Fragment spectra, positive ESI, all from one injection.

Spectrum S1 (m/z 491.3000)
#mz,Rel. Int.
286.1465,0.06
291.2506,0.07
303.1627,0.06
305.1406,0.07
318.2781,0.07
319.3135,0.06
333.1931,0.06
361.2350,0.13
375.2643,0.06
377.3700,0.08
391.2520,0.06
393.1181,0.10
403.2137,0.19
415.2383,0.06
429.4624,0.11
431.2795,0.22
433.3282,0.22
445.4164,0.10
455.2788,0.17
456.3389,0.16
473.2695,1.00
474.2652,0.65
Mass differences fit 2 H2O to 455.2788, C2H4O2 to 431.2795. Retention time: 83 s.

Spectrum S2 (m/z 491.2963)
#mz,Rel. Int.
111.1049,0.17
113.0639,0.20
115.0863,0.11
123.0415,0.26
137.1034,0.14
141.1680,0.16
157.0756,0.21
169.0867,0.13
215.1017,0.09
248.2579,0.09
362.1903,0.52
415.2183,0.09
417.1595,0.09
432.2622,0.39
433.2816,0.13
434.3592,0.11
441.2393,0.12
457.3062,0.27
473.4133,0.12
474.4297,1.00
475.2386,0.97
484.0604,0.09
Mass differences fit H2S to 457.3062. Small ions: 157.0756 C10H9N2+, 115.0863 C5H11N2O+. Retention time: 175 s.

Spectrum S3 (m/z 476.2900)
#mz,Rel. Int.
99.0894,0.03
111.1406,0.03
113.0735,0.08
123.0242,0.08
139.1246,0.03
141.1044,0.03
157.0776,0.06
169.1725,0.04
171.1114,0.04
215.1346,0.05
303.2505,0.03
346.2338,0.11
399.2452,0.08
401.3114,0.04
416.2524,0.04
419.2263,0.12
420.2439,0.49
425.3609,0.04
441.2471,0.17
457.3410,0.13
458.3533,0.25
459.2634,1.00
Best ion formula, uncertain: C29H38N3O3+. Retention time: 372 s.

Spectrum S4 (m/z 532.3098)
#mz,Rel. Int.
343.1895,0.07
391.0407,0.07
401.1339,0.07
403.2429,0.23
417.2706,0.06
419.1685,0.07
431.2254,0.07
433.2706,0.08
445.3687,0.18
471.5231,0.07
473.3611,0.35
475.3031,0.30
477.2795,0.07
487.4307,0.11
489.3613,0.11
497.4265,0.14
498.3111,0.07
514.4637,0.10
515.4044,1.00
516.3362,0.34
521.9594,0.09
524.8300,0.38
Best ion formula, uncertain: C26H46NO10+. A better scan would help confirm this. Some main peaks are unassigned, so the spectrum may be mixed. Retention time: 411 s.

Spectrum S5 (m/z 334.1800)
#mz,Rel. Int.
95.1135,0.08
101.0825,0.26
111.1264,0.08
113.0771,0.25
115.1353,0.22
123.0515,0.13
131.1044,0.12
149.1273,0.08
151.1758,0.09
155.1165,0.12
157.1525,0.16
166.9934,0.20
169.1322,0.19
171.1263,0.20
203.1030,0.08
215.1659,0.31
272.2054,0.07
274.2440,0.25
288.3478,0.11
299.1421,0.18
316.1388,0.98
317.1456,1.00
Mass differences fit H2O + NH3 to 299.1421. Small ions: 149.1273 C6H17N2O2+. Retention time: 1280 s.

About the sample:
Instrument: LTQ Velos ETD
Run type: blank
Method: LC-MS/MS lipidomics, positive mode
Study: Undiagnosed Disease Network Study Results, Plasma lipidomics and metabolomics
Accession: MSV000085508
